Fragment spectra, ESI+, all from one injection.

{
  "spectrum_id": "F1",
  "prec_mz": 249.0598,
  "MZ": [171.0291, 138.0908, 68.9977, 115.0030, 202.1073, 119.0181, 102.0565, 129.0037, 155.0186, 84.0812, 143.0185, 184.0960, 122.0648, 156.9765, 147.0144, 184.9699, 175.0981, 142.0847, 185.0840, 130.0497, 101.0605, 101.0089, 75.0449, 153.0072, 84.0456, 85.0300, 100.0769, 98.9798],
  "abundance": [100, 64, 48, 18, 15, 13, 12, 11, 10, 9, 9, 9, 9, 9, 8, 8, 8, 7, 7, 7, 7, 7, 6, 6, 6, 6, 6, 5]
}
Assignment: Neutral losses: C6H12O6 to 68.9977. Small ions: 115.0030 C4H3O4+, 102.0565 C4H8NO2+, 85.0300 C4H5O2+, 84.0456 C4H6NO+, 75.0449 C3H7O2+. RT = 0.3 min

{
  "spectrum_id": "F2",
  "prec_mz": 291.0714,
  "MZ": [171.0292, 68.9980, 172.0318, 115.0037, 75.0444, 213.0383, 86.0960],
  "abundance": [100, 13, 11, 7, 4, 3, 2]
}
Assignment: Best ion formula, uncertain: C10H12N4NaO5+. Another ion of the same compound would help confirm this. RT = 0.4 min.
Peak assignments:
m/z 68.9980 C3HO2+
m/z 75.0444 C3H7O2+
m/z 115.0037 C4H3O4+

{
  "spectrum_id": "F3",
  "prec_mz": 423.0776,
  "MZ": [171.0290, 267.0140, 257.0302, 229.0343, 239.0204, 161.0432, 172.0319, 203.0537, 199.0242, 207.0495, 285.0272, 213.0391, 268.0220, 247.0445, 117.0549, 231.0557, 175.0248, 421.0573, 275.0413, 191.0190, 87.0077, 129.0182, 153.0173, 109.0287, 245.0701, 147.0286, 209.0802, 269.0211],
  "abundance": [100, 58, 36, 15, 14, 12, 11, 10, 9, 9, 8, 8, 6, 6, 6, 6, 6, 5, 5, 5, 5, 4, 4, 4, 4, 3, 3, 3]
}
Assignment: C15H19O14+; most likely C15H18O14 as [M+H]+. No structure assigned. RT = 0.4 min.
Peak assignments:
m/z 87.0077 C3H3O3+
m/z 117.0549 C5H9O3+
m/z 129.0182 C5H5O4+
m/z 161.0432 C6H9O5+
m/z 171.0290 C7H7O5+
m/z 175.0248 C6H7O6+
m/z 191.0190 C6H7O7+
m/z 199.0242 C8H7O6+
m/z 203.0537 C8H11O6+
m/z 207.0495 C7H11O7+
m/z 213.0391 C9H9O6+
m/z 229.0343 C9H9O7+
m/z 239.0204 C10H7O7+
m/z 247.0445 C9H11O8+
m/z 257.0302 C10H9O8+
m/z 275.0413 C10H11O9+
m/z 285.0272 C11H9O9+

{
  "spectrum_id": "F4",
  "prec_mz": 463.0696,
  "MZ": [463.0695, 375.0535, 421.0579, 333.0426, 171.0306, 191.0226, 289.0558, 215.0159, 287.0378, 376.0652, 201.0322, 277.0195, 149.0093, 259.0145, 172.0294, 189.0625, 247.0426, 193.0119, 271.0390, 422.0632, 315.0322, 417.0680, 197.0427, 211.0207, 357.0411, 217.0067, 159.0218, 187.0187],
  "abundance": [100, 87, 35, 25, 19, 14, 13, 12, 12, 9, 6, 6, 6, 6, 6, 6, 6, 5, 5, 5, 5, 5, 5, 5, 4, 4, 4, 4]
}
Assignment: Neutral losses: C2H2O to 421.0579, C6H8O6 to 287.0378. RT = 0.5 min

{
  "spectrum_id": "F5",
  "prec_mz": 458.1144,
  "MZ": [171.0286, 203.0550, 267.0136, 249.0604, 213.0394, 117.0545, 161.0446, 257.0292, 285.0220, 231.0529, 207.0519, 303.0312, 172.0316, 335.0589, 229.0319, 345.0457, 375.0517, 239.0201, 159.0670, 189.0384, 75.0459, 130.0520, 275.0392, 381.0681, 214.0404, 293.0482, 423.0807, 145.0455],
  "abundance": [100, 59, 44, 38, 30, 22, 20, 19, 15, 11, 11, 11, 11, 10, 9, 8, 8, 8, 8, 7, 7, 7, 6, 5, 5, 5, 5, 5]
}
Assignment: Small ions: 117.0545 C5H9O3+. RT = 0.5 min

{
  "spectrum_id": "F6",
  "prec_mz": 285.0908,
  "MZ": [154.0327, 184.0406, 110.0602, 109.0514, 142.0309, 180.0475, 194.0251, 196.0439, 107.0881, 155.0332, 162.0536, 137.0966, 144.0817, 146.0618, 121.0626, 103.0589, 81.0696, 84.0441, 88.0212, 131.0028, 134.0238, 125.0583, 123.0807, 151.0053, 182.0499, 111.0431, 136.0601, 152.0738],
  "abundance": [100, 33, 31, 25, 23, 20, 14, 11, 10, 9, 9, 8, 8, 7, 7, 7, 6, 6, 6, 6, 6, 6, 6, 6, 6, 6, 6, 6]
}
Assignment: Formula candidates: C12H17N2O4S+ (92% of fragment height). RT = 0.6 min

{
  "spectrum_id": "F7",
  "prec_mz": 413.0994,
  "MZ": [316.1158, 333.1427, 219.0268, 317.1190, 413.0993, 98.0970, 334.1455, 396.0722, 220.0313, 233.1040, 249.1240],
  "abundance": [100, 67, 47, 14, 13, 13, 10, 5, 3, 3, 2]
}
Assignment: Neutral losses: SO3 to 333.1427. Small ions: 98.0970 C6H12N+. Formula candidates: C21H21N2O3S2+ (100% of fragment height); C17H21N2O8S+ (91% of fragment height); C12H23N4O8P2+ (97% of fragment height). RT = 3.5 min

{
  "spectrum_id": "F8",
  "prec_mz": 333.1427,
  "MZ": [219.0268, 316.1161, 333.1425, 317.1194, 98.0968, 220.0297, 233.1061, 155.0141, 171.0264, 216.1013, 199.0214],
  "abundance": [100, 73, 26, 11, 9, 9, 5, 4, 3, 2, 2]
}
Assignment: Likely Flecainide meta-O-dealkylated, O=C(NCC1CCCCN1)c1cc(O)ccc1OCC(F)(F)F (C15H19F3N2O3, [M+H]+). Likely class: Benzene and substituted derivatives. RT = 3.5 min.
Peak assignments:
m/z 98.0968 C6H12N+ (*CC1CCCCN1)
m/z 219.0268 C9H6F3O3+ (*C(=O)c1cc(O)ccc1OCC(F)(F)F)
m/z 233.1061 C13H14FN2O+
m/z 316.1161 C15H17F3NO3+ (loss of NH3)
m/z 333.1425 precursor
Structure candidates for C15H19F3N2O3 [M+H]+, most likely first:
0.79 Flecainide meta-O-dealkylated, O=C(NCC1CCCCN1)c1cc(O)ccc1OCC(F)(F)F
0.21 none of these

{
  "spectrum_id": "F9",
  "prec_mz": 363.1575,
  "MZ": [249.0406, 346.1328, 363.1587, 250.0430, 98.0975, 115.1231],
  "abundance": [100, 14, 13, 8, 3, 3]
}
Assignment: Best ion formula, uncertain: C18H23N2O6+. A better scan would help confirm this. RT = 3.7 min.
Peak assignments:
m/z 249.0406 C12H9O6+
m/z 363.1587 precursor

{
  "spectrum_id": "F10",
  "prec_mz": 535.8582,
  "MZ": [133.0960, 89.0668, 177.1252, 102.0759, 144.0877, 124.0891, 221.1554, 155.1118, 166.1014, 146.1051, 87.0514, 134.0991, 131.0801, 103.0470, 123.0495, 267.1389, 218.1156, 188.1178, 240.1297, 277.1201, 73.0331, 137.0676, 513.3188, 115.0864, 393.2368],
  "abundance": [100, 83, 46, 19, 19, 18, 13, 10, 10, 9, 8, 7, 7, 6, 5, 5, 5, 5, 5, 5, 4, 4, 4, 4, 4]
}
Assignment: Small ions: 133.0960 C5H13N2O2+, 131.0801 C5H11N2O2+. RT = 4.5 min

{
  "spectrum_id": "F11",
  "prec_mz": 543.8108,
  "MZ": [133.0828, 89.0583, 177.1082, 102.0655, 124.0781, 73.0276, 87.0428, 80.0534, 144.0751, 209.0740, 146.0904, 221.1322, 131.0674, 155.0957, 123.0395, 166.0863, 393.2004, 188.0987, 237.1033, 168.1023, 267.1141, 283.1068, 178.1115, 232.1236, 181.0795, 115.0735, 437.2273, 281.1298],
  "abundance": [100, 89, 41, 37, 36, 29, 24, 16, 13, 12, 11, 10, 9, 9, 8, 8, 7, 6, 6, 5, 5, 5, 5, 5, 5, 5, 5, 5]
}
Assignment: Small ions: 144.0751 C5H10N3O2+, 89.0583 C4H9O2+, 87.0428 C4H7O2+, 73.0276 C3H5O2+. RT = 5.1 min

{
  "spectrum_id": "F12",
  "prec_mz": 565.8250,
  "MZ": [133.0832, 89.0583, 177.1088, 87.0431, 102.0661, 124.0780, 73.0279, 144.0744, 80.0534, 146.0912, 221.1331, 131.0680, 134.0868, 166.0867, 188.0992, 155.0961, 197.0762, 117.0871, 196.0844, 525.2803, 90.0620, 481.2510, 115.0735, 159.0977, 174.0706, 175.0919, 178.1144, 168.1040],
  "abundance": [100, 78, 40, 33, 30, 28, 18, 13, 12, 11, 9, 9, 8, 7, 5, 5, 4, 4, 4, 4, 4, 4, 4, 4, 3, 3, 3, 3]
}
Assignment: Small ions: 89.0583 C4H9O2+, 87.0431 C4H7O2+, 73.0279 C3H5O2+. RT = 5.2 min

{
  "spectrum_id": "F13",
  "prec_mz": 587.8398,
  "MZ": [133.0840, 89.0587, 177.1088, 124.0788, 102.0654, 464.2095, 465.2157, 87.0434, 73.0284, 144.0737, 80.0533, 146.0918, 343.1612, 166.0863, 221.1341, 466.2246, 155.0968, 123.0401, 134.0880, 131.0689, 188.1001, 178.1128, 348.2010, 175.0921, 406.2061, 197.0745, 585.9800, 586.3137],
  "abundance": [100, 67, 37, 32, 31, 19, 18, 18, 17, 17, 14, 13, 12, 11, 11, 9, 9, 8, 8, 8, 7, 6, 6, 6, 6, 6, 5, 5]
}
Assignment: Small ions: 89.0587 C4H9O2+, 87.0434 C4H7O2+, 73.0284 C3H5O2+. RT = 5.2 min

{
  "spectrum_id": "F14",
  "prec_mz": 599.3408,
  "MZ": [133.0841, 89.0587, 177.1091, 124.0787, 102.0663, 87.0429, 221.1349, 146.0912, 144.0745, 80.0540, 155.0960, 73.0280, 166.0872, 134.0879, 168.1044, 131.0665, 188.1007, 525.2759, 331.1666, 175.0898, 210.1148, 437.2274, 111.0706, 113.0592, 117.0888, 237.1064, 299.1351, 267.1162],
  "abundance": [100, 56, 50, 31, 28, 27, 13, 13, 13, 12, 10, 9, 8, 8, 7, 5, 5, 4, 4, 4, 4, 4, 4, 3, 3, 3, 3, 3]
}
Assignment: Small ions: 89.0587 C4H9O2+, 87.0429 C4H7O2+, 73.0280 C3H5O2+. RT = 5.2 min

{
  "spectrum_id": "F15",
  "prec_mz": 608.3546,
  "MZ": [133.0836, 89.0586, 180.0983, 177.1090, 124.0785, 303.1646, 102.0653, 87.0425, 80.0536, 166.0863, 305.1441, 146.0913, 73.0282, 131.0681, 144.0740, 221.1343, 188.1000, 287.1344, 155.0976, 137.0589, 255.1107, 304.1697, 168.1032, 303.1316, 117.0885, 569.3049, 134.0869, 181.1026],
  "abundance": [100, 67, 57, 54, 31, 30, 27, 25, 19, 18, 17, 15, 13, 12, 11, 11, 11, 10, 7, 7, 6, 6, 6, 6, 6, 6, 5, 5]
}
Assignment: Small ions: 89.0586 C4H9O2+, 87.0425 C4H7O2+, 73.0282 C3H5O2+. RT = 5.2 min

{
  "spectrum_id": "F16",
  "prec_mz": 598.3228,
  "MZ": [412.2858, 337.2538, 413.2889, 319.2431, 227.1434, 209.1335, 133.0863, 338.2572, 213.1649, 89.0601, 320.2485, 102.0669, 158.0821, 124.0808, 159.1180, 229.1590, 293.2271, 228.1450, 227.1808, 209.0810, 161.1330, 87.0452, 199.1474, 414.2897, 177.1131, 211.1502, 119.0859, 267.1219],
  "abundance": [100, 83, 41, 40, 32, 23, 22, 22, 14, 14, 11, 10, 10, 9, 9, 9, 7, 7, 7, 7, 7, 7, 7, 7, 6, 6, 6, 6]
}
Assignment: Small ions: 161.1330 C12H17+, 119.0859 C9H11+, 89.0601 C4H9O2+, 87.0452 C4H7O2+. Formula candidates: C30H48NO11+ (94% of fragment height). RT = 5.2 min

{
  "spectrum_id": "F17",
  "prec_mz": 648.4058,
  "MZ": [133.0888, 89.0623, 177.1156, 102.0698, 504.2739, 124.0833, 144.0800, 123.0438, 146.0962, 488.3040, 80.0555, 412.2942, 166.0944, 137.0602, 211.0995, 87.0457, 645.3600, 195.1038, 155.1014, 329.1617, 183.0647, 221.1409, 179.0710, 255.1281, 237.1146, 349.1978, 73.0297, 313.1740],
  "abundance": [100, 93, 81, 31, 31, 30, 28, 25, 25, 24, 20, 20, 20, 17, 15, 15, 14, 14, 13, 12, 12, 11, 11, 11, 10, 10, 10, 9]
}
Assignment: Small ions: 87.0457 C4H7O2+, 73.0297 C3H5O2+. RT = 5.3 min

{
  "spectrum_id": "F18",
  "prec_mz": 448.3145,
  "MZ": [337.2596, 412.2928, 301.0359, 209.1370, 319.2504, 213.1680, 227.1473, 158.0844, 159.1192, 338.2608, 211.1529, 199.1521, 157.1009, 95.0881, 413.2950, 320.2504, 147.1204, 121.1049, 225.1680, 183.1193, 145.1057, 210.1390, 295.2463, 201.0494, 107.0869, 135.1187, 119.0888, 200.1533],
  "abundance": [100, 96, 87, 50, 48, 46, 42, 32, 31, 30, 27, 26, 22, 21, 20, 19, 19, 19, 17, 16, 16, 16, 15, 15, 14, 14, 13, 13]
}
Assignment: Neutral losses: 2 H2O to 412.2928. Small ions: 107.0869 C8H11+. RT = 5.3 min

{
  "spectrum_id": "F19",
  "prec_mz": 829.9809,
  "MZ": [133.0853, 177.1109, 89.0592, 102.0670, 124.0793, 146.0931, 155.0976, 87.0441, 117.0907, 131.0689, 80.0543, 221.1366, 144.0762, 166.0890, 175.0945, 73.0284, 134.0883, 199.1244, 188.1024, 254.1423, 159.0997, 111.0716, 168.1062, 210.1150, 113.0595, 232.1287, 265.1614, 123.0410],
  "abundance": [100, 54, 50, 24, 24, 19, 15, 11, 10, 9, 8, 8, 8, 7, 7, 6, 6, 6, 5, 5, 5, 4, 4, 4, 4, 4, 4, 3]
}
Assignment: Small ions: 89.0592 C4H9O2+, 87.0441 C4H7O2+, 73.0284 C3H5O2+. RT = 5.4 min

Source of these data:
Species: Homo sapiens
Acquired on: maXis
Material: feces (swab extract)
Method: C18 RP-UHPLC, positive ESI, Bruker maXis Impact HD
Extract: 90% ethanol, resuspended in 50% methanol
Project: feeding study
Repository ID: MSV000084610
